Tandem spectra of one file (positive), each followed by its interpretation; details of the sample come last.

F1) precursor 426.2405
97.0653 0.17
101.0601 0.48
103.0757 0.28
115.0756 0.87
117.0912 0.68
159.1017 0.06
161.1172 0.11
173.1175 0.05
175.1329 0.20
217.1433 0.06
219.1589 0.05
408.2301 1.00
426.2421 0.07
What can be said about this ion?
Neutral losses: H2O to 408.2301. Formula candidates: C22H37NO5P+ 0.87; C23H37ClNO4+ 0.09. If right, neutral C22H36NO5P, [M+H]+. If C22H37NO5P+: fragment formulas: 408.2301 C22H35NO4P+, 117.0912 C6H13O2+, 115.0756 C6H11O2+, 103.0757 C5H11O2+, 101.0601 C5H9O2+, 97.0653 C6H9O+. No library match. Retention time: 388 s.

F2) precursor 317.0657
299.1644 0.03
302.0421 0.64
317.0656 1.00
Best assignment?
The ion is C16H13O7+. Retention time: 399 s.

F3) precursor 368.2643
83.0497 0.09 <C5H7O+>
97.0653 0.20 <C6H9O+>
101.0601 1.00 <C5H9O2+>
103.0757 0.11 <C5H11O2+>
115.0757 0.88 <C6H11O2+>
117.0913 0.24 <C6H13O2+>
159.1018 0.11 <C8H15O3+>
173.1173 0.05 <C9H17O3+>
175.1330 0.06 <C9H19O3+>
217.1427 0.05
237.1696 0.10 <C11H25O5+>
251.1852 0.34 <C12H27O5+>
275.1858 0.04 <C14H27O5+ (loss of C3H11NO2)>
287.1638 0.05
305.1744 0.04
315.1586 0.05
333.1691 0.11
351.1798 0.07
Annotation?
Likely formula C17H34O7 ([M+NH4]+, ion C17H38NO7+). Estimated probability 0.85. Retention time: 407 s.

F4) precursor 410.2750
97.0654 0.05 <C6H9O+>
99.0810 0.05 <C6H11O+>
102.0555 0.54 <C4H8NO2+>
115.0757 0.14 <C6H11O2+>
117.0913 1.00 <C6H13O2+>
175.1330 0.33 <C9H19O3+>
233.1748 0.09 <C12H25O4+>
311.1629 0.05
315.1577 0.05
329.1367 0.04
329.1735 0.07
347.1471 0.05
357.1680 0.08
367.2691 0.15 <C18H39O7+ (loss of HNCO)>
375.1407 0.08
375.1786 0.12
393.1510 0.07
393.1892 0.07
Which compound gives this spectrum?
Best ion formula, uncertain: C19H40NO8+. Estimated probability 0.64. Retention time: 392 s.

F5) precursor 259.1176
87.0446 1.00 <C4H7O2+>
111.0808 0.05 <C7H11O+>
113.0600 0.14 <C6H9O2+>
114.0634 0.09
155.0703 0.47 <C8H11O3+>
173.0812 0.07 <C8H13O4+ (loss of C4H6O2)>
178.1309 0.04
198.1853 0.37
224.1363 0.07
242.1468 0.13
242.2113 0.04
Best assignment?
Best ion formula, uncertain: C12H19O6+. Estimated probability 0.68. Retention time: 419 s.
Candidates for C12H18O6 [M+H]+, with the chance of each: CC(=O)C1(C)CC2(O)OC(C)(C(C)=O)OC2(C)O1: 0.11; 4,8,12-trimethyl-1,5,9-trioxacyclododecane-2,6,10-trione, CC1CC(=O)OC(C)CC(=O)OC(C)CC(=O)O1: 0.06; not listed: 0.83

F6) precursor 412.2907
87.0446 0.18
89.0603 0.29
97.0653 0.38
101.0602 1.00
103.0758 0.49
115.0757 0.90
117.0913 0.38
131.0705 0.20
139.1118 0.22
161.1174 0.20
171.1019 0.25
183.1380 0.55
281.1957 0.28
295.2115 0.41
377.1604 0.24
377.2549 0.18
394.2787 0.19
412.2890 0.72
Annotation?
Neutral losses: H2O + NH3 to 377.2549. Formula candidates: C19H42NO8+ 0.80. If C19H42NO8+: main product ions: 377.2549 C19H37O7+, 183.1380 C11H19O2+, 171.1019 C9H15O3+, 161.1174 C8H17O3+, 139.1118 C9H15O+, 131.0705 C6H11O3+, 117.0913 C6H13O2+, 115.0757 C6H11O2+, 103.0758 C5H11O2+, 101.0602 C5H9O2+, 97.0653 C6H9O+, 89.0603 C4H9O2+, 87.0446 C4H7O2+. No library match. Retention time: 405 s.

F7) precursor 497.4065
83.0861 0.23 <C6H11+>
100.1126 0.63 <C6H14N+>
121.1015 0.10
184.1333 0.28 <C10H18NO2+>
198.1491 0.25 <C11H20NO2+>
265.2273 0.25 <C16H29N2O+>
266.2115 0.37 <C16H28NO2+>
279.2433 0.20 <C17H31N2O+>
280.2273 0.35 <C17H30NO2+>
283.2381 0.36 <C16H31N2O2+>
284.2224 0.10 <C16H30NO3+>
297.2535 0.28
298.2377 0.12 <C17H32NO3+>
300.2645 0.19
314.2804 0.15 <C17H36N3O2+>
462.3686 0.13
480.3795 0.42
497.4055 1.00 <C27H53N4O4+ precursor>
Best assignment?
Likely formula C27H52N4O4 ([M+H]+, ion C27H53N4O4+). Estimated probability 0.82. Retention time: 418 s.

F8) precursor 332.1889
95.0860 0.07 <C7H11+>
102.0918 0.06 <C5H12NO+>
107.0859 0.08 <C8H11+>
109.1015 0.07 <C8H13+>
127.0578 0.10 <C7H11S+>
139.0754 0.12 <C8H11O2+>
167.0890 0.16 <C10H15S+>
169.1045 0.36 <C10H17S+>
184.1156 0.24 <C10H18NS+>
186.1311 0.11 <C10H20NS+>
198.1490 0.18 <C11H20NO2+>
202.1261 0.34 <C10H20NOS+>
248.1315 1.00 <C11H22NO3S+ (loss of C5H8O)>
270.1885 0.10 <C15H28NOS+ (loss of CH2O3)>
279.1591 0.07
283.1536 0.06
296.1675 0.14
332.1890 0.09 <C16H30NO4S+ precursor>
What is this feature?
Likely formula C16H29NO4S ([M+H]+, ion C16H30NO4S+). Likely class: Carboxylic acids and derivatives. Estimated probability 0.86. Retention time: 414 s.

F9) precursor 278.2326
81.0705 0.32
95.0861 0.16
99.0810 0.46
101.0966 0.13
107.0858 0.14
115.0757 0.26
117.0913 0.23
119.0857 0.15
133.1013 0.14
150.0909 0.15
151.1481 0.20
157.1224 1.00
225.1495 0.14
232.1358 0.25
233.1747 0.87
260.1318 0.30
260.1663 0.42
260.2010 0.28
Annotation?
Neutral losses: C2H7N to 233.1747. Fragments with one fitting formula: 117.0913 C6H13O2+, 101.0966 C6H13O+. No confident formula. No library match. Retention time: 378 s.

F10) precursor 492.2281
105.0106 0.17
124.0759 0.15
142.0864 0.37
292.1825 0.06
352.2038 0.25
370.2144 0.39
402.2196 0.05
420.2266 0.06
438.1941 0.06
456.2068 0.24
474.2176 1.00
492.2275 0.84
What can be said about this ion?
Fragments with one fitting formula: 142.0864 C7H12NO2+, 124.0759 C7H10NO+. Formula candidates: C24H40Cl2NO5+ 0.12. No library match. Retention time: 396 s.

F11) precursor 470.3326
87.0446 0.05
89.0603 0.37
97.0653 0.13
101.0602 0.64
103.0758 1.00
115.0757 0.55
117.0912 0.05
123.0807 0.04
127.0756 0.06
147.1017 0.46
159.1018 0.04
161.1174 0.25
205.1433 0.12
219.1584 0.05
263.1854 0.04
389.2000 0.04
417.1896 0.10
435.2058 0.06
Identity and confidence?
Formula candidates: C22H48NO9+ 0.61. If right, neutral C22H44O9, [M+NH4]+. If C22H48NO9+: fragment formulas: 263.1854 C13H27O5+, 205.1433 C10H21O4+, 161.1174 C8H17O3+, 159.1018 C8H15O3+, 147.1017 C7H15O3+, 127.0756 C7H11O2+, 117.0912 C6H13O2+, 115.0757 C6H11O2+, 103.0758 C5H11O2+, 101.0602 C5H9O2+, 97.0653 C6H9O+, 89.0603 C4H9O2+, 87.0446 C4H7O2+. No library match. Retention time: 402 s.

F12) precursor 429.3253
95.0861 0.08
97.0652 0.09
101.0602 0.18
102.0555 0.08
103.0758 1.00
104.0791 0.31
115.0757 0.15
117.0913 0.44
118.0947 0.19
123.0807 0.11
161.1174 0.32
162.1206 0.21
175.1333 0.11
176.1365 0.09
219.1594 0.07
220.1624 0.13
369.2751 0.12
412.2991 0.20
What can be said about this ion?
Best ion formula, uncertain: C20H46NO8+. The selected precursor is its M+1 isotope peak. Estimated probability 0.53. Retention time: 393 s.

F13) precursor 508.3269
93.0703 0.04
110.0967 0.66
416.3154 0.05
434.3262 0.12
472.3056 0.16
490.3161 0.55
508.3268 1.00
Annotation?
Likely formula C28H45NO7 ([M+H]+, ion C28H46NO7+). Retention time: 380 s.

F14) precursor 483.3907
83.0861 0.22 <C6H11+>
93.0703 0.03 <C7H9+>
100.1125 0.72 <C6H14N+>
121.1014 0.08
138.1277 0.12 <C9H16N+>
166.1227 0.12 <C10H16NO+>
184.1333 0.49 <C10H18NO2+>
249.1848 0.05
265.2274 0.52 <C16H29N2O+>
266.2114 0.82 <C16H28NO2+>
282.2539 0.19 <C16H32N3O+>
283.2379 0.73 <C16H31N2O2+>
284.2219 0.26
300.2644 0.38
448.3534 0.18 <C26H46N3O3+ (loss of H2O + NH3)>
465.3801 0.08 <C26H49N4O3+ (loss of H2O)>
466.3641 0.47 <C26H48N3O4+ (loss of NH3)>
483.3907 1.00 <C26H51N4O4+ precursor>
What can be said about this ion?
Likely formula C26H50N4O4 ([M+H]+, ion C26H51N4O4+). Estimated probability 0.84. Retention time: 391 s.
Candidates for C26H50N4O4 [M+H]+, with the chance of each: NC(=O)CCCCCCCCC(=O)NCCCCCCNC(=O)CCCCCCCCC(N)=O (in silico): 0.10; not listed: 0.90

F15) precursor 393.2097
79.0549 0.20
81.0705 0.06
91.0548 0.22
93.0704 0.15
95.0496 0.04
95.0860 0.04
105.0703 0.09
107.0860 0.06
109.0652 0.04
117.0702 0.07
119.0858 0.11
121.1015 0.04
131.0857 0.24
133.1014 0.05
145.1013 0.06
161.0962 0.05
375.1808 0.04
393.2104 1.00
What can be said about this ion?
Fragments with one fitting formula: 161.0962 C11H13O+, 145.1013 C11H13+, 133.1014 C10H13+, 131.0857 C10H11+, 119.0858 C9H11+, 117.0702 C9H9+, 109.0652 C7H9O+, 107.0860 C8H11+, 105.0703 C8H9+, 95.0860 C7H11+, 95.0496 C6H7O+, 93.0704 C7H9+, 91.0548 C7H7+, 81.0705 C6H9+, 79.0549 C6H7+. Commonly read as 91.0548 (benzyl or tropylium), though other structures fit. Formula candidates: C22H33O4S+ 0.48; C16H34NaO9+ 0.21. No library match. Retention time: 414 s.

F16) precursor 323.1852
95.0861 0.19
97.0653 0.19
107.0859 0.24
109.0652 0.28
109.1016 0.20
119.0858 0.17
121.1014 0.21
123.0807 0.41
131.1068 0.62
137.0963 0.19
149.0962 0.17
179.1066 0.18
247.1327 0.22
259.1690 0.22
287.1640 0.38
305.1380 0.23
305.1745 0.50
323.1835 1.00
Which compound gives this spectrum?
Neutral losses: H2O to 305.1745, 2 H2O to 287.1640, CH2O2 + H2O to 259.1690. Fragments with one fitting formula: 149.0962 C10H13O+, 137.0963 C9H13O+, 131.1068 C7H15O2+, 119.0858 C9H11+, 109.1016 C8H13+, 109.0652 C7H9O+, 107.0859 C8H11+, 97.0653 C6H9O+, 95.0861 C7H11+. No confident formula. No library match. Retention time: 406 s.

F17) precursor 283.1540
97.0653 0.61 <C6H9O+>
107.0859 0.38 <C8H11+>
109.0651 0.36 <C7H9O+>
109.1015 0.42 <C8H13+>
121.0650 0.51 <C8H9O+>
121.1014 0.44
123.0807 0.36
139.0753 0.36 <C8H11O2+>
159.1169 0.35 <C12H15+>
177.1274 0.62 <C12H17O+>
195.1380 0.77 <C12H19O2+ (loss of C3H4O3)>
205.1223 0.49 <C13H17O2+ (loss of C2H6O3)>
219.1379 0.47 <C14H19O2+ (loss of CH2O2 + H2O)>
225.1121 0.81 <C12H17O4+ (loss of C3H6O)>
237.1483 0.87
247.1321 0.58
265.1432 1.00
283.1517 0.46 <C15H23O5+ precursor>
Identity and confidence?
The ion is C15H23O5+. Estimated probability 1.00. Retention time: 378 s.

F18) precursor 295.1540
95.0860 0.24 <C7H11+>
107.0859 0.32 <C8H11+>
109.0651 0.38 <C7H9O+>
109.1015 0.27 <C8H13+>
119.0858 0.29 <C9H11+>
121.1014 0.46
123.0807 1.00
133.1013 0.23 <C10H13+>
159.1168 0.30 <C12H15+>
173.1325 0.29 <C13H17+>
179.1067 0.27 <C11H15O2+>
219.1378 0.25 <C14H19O2+ (loss of C2H4O3)>
231.1381 0.27 <C15H19O2+ (loss of CH2O2 + H2O)>
249.1849 0.99
259.1330 0.24 <C16H19O3+ (loss of 2 H2O)>
277.1435 0.35 <C16H21O4+ (loss of H2O)>
277.1795 0.25
295.1530 0.36 <C16H23O5+ precursor>
Best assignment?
Best ion formula, uncertain: C16H23O5+. Estimated probability 0.82. Retention time: 418 s.

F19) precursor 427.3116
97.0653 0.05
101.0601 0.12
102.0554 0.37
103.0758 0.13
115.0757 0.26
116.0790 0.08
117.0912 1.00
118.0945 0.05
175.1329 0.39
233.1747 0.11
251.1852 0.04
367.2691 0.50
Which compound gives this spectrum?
Fragments with one fitting formula: 117.0912 C6H13O2+, 115.0757 C6H11O2+, 103.0758 C5H11O2+, 102.0554 C4H8NO2+, 101.0601 C5H9O2+. No confident formula. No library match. Retention time: 391 s.

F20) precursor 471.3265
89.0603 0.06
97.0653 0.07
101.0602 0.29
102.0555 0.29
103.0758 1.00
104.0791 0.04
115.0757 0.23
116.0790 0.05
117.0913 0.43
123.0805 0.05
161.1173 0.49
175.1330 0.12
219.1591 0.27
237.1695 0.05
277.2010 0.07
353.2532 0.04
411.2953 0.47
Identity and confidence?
Fragments with one fitting formula: 161.1173 C8H17O3+, 117.0913 C6H13O2+, 115.0757 C6H11O2+, 103.0758 C5H11O2+, 102.0555 C4H8NO2+, 101.0602 C5H9O2+, 97.0653 C6H9O+, 89.0603 C4H9O2+. Formula candidates: C25H47N2O4S+ 0.16. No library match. Retention time: 397 s.

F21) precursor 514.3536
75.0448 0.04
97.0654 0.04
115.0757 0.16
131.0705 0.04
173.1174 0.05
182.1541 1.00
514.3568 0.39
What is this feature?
Formula candidates: C31H48NO5+ 0.59. If C31H48NO5+: fragments: 182.1541 C11H20NO+, 173.1174 C9H17O3+, 131.0705 C6H11O3+, 115.0757 C6H11O2+, 97.0654 C6H9O+, 75.0448 C3H7O2+. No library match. Retention time: 393 s.

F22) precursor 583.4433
83.0862 0.21 <C6H11+>
100.0763 0.36 <C5H10NO+>
100.1126 0.55 <C6H14N+>
114.0917 0.08 <C6H12NO+>
121.1015 0.07
138.1279 0.08 <C9H16N+>
184.1335 0.40 <C10H18NO2+>
265.2277 0.41 <C16H29N2O+>
266.2116 0.72 <C16H28NO2+>
282.2545 0.11 <C16H32N3O+>
283.2381 0.49 <C16H31N2O2+>
284.2221 0.29 <C16H30NO3+>
300.2646 0.13 <C16H34N3O2+>
400.3163 0.13
466.3647 0.18 <C26H48N3O4+>
467.3479 0.08
565.4323 0.18
583.4430 1.00 <C31H59N4O6+ precursor>
Best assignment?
Likely formula C31H58N4O6 ([M+H]+, ion C31H59N4O6+). Estimated probability 0.84. Retention time: 416 s.

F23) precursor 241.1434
85.0653 0.13 <C5H9O+>
93.0703 0.12 <C7H9+>
95.0860 0.22 <C7H11+>
97.0652 0.13 <C6H9O+>
111.0443 1.00 <C6H7O2+>
113.0599 0.37 <C6H9O2+>
119.0857 0.23 <C9H11+>
121.1013 0.77
123.0806 0.81
139.1117 0.19 <C9H15O+>
159.1168 0.26 <C12H15+ (loss of CH6O4)>
163.1116 0.28 <C11H15O+ (loss of C2H6O3)>
177.1273 0.24 <C12H17O+ (loss of CH2O2 + H2O)>
183.1015 0.68 <C10H15O3+ (loss of C3H6O)>
195.1378 0.24 <C12H19O2+ (loss of CH2O2)>
205.1222 0.19 <C13H17O2+ (loss of 2 H2O)>
223.1328 0.18 <C13H19O3+ (loss of H2O)>
241.1431 0.16 <C13H21O4+ precursor>
What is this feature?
Likely formula C13H20O4 ([M+H]+, ion C13H21O4+). Estimated probability 0.81. Retention time: 421 s.

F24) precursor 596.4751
83.0861 0.12 <C6H11+>
100.1126 0.35 <C6H14N+>
114.0917 0.87 <C6H12NO+>
184.1333 0.30 <C10H18NO2+>
265.2275 0.26 <C16H29N2O+>
266.2115 0.42 <C16H28NO2+>
282.2537 0.08
283.2382 0.26 <C16H31N2O2+>
284.2220 0.12 <C16H30NO3+>
300.2649 0.12 <C16H34N3O2+>
395.3380 0.06
396.3227 0.09 <C22H42N3O3+>
413.3483 0.11
448.3529 0.06
466.3639 0.10
578.4663 0.08 <C32H60N5O4+ (loss of H2O)>
579.4485 0.21 <C32H59N4O5+ (loss of NH3)>
596.4754 1.00 <C32H62N5O5+ precursor>
Best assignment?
Best ion formula, uncertain: C32H62N5O5+. Estimated probability 0.82. Retention time: 400 s.

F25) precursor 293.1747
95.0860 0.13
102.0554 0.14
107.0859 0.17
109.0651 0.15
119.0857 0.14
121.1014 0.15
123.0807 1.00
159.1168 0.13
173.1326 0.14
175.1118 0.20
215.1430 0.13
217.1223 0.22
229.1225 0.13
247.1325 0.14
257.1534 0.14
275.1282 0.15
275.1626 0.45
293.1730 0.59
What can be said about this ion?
Neutral losses: 2 H2O to 257.1534, C2H6O to 247.1325. Fragments with one fitting formula: 173.1326 C13H17+, 119.0857 C9H11+, 109.0651 C7H9O+, 107.0859 C8H11+, 102.0554 C4H8NO2+, 95.0860 C7H11+. No confident formula. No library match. Retention time: 402 s.

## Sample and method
Organism listed for the study: Bacillariophyta
Instrument: Q Exactive
Preparation in this study: Culture extracts concentrated by PPL solid-phase extraction; analysed on a Q Exactive LC-MS.
Extract: PPL solid-phase extraction
Title: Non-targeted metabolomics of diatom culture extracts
